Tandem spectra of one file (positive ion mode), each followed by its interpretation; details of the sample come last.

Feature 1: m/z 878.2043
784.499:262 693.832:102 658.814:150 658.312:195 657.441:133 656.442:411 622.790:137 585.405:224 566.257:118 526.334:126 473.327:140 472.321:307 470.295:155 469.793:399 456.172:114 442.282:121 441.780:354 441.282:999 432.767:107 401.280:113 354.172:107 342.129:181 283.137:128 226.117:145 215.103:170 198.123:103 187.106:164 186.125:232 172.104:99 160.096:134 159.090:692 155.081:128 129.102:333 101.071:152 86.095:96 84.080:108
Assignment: Small ions: 155.081 C7H11N2O2+, 129.102 C6H13N2O+, 101.071 C4H9N2O+, 86.095 C5H12N+, 84.080 C5H10N+. Formula: undetermined. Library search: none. Retention 322 s.

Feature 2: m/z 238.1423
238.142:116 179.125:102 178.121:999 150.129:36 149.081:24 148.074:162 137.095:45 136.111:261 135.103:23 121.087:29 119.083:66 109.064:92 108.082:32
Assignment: C13H20NO3+; most likely C13H19NO3 as [M+H]+. No structure assigned. A better scan would help confirm this. (p = 0.78). Retention 326 s.
Assigned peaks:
- 238.142 = C13H20NO3+ precursor
- 178.121 = C11H16NO+ (C2H4O2 lost)
- 148.074 = C9H10NO+ (C4H10O2 lost)
- 137.095 = C9H13O+
- 136.111 = C9H14N+
- 109.064 = C7H9O+

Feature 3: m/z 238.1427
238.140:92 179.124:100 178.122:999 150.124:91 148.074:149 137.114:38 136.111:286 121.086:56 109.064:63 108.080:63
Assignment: C13H20NO3+; most likely C13H19NO3 as [M+H]+. No structure assigned. A better scan would help confirm this. (p = 0.79). Retention 327 s.
Assigned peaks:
- 178.122 = C11H16NO+ (C2H4O2 lost)
- 136.111 = C9H14N+
- 121.086 = C5H13O3+
- 109.064 = C7H9O+
- 108.080 = C7H10N+

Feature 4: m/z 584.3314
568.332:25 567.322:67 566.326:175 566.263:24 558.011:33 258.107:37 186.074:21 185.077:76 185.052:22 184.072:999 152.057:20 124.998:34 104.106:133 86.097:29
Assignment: C30H51NO8P+; most likely C30H50NO8P as [M+H]+. No structure assigned. Class: Glycerophospholipids. A better scan would help confirm this. (p = 0.87). Retention 352 s.
Assigned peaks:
- 184.072 = C5H15NO4P+
- 104.106 = C5H14NO+

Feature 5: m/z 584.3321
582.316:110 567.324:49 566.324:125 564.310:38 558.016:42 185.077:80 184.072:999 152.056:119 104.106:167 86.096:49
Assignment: C30H51NO8P+; most likely C30H50NO8P as [M+H]+. No structure assigned. Class: Glycerophospholipids. (p = 0.92). Retention 357 s.
Assigned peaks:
- 566.324 = C30H49NO7P+ (H2O lost)
- 184.072 = C5H15NO4P+
- 152.056 = C4H10NO5+
- 104.106 = C5H14NO+
- 86.096 = C5H12N+

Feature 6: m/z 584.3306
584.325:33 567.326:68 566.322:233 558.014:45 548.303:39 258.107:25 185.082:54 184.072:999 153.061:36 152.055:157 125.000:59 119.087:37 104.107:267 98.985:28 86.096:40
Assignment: C30H51NO8P+; most likely C30H50NO8P as [M+H]+. No structure assigned. Class: Glycerophospholipids. (p = 0.92). Retention 360 s.
Assigned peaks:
- 566.322 = C30H49NO7P+ (H2O lost)
- 184.072 = C5H15NO4P+
- 152.055 = C4H10NO5+
- 125.000 = C2H6O4P+
- 104.107 = C5H14NO+

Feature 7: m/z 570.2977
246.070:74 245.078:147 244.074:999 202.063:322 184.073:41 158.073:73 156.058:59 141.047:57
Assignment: Ranked ion formulas (unconfirmed): C31H44N3O5S+ (score 0.10, explains 100%). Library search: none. Retention 367 s.

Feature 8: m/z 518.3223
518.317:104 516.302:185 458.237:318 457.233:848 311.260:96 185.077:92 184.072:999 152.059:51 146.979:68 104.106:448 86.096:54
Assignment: C26H49NO7P+; most likely C26H48NO7P as [M+H]+. No structure assigned. Class: Glycerophospholipids. (p = 0.85). Retention 395 s.
Assigned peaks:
- 518.317 = C26H49NO7P+ precursor
- 184.072 = C5H15NO4P+
- 104.106 = C5H14NO+
- 86.096 = C5H12N+

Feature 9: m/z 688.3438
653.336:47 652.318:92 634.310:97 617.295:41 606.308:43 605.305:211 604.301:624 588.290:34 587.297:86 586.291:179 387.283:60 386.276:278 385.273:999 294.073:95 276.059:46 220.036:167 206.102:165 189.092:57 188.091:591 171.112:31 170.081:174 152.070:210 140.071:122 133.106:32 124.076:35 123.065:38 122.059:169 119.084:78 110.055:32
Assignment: [M+H]+ of C33H54NO12P; a weak lead is CCC=CCC=CCC=CCC=CCC=CCC=CCCC(=O)OC(CO)COP(=O)(O)OCCNCC1(O)OCC(O)C(O)C1O or something close to it. (p = 0.51). Retention 401 s.
Candidates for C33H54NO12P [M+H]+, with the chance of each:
- 0.37 CCC=CCC=CCC=CCC=CCC=CCC=CCCC(=O)OC(CO)COP(=O)(O)OCCNCC1(O)OCC(O)C(O)C1O
- 0.33 CCC=CCC=CCC=CCC=CCC=CCC=CCCC(=O)OCC(O)COP(=O)(O)OCCNCC1(O)OCC(O)C(O)C1O
- 0.30 other
Assigned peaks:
- 634.310 = C33H49NO9P+ (3 H2O lost)
- 604.301 = C32H47NO8P+ (CH8O4 lost)
- 587.297 = C29H48O10P+
- 586.291 = C32H45NO7P+
- 385.273 = C25H37O3+
- 294.073 = C10H17NO7P+
- 220.036 = C7H11NO5P+
- 206.102 = C8H16NO5+
- 188.091 = C8H14NO4+
- 170.081 = C8H12NO3+
- 152.070 = C8H10NO2+
- 119.084 = C9H11+

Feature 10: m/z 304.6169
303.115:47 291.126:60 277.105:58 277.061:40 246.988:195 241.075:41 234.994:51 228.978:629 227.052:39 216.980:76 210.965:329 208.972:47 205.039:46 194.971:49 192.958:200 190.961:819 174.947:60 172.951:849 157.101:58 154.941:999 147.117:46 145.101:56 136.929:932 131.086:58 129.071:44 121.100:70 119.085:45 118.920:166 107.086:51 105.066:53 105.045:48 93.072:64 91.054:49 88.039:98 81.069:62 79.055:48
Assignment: Likely inorganic or metal-containing ion. (p = 0.80). Retention 403 s.

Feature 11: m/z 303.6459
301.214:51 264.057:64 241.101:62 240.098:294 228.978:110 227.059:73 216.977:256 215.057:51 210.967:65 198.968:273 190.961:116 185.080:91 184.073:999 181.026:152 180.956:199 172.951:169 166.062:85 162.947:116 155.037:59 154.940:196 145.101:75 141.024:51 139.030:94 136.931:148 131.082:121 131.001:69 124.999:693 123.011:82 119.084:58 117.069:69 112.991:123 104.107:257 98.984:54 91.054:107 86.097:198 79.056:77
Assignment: Small ions: 91.054 C7H7+, 86.097 C5H12N+. Formula: undetermined. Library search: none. Retention 406 s.

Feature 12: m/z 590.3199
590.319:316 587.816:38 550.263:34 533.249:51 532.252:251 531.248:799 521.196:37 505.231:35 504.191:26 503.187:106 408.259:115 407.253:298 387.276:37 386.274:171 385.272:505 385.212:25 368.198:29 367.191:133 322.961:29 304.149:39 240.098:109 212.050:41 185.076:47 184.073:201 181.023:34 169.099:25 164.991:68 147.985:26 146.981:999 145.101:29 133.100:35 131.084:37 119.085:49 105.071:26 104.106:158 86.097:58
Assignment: A weak lead: LPC 22:6, C30H50NO7P, [M+Na]+. (p = 0.66). Retention 406 s.
Assigned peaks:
- 590.319 = C30H50NNaO7P+ precursor
- 531.248 = C27H41NaO7P+ (C3H9N lost)
- 385.272 = C25H37O3+
- 164.991 = C2H7NaO5P+
- 146.981 = C2H5NaO4P+
- 119.085 = C9H11+
- 104.106 = C5H14NO+

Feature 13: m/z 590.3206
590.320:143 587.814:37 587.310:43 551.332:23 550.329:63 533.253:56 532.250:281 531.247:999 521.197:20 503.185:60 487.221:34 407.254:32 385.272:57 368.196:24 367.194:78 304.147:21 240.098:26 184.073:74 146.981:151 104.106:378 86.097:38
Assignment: A weak lead: LPC 22:6, C30H50NO7P, [M+Na]+. (p = 0.62). Retention 411 s.
Assigned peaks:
- 550.329 = C30H49NO6P+ (HNaO lost)
- 531.247 = C27H41NaO7P+ (C3H9N lost)
- 385.272 = C25H37O3+
- 146.981 = C2H5NaO4P+
- 104.106 = C5H14NO+

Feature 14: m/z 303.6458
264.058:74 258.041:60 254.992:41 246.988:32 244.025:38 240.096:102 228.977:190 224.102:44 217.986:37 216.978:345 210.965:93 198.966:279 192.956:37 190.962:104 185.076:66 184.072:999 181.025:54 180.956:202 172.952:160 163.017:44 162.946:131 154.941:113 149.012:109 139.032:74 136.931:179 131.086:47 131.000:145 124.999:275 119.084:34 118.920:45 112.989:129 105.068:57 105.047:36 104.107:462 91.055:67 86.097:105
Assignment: Small ions: 86.097 C5H12N+. Formula: undetermined. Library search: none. Retention 411 s.

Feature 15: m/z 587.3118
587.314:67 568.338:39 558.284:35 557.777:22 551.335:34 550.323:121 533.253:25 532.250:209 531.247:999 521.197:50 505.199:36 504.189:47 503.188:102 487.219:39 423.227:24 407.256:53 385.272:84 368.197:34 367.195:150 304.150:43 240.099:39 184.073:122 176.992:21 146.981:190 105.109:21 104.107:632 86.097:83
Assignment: Neutral losses: C4H8 to 531.247. Small ions: 104.107 C5H14NO+, 86.097 C5H12N+. Possible markers: 104.107 (choline). Formula: undetermined. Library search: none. Retention 412 s.

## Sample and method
Source given for the study: food metagenome
Instrument: maXis
Study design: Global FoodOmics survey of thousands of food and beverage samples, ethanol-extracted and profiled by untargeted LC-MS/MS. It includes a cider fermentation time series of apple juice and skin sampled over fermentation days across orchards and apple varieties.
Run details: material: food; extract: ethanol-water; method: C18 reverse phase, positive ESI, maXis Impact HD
Study: GFOP - Food - Plate1-26;28
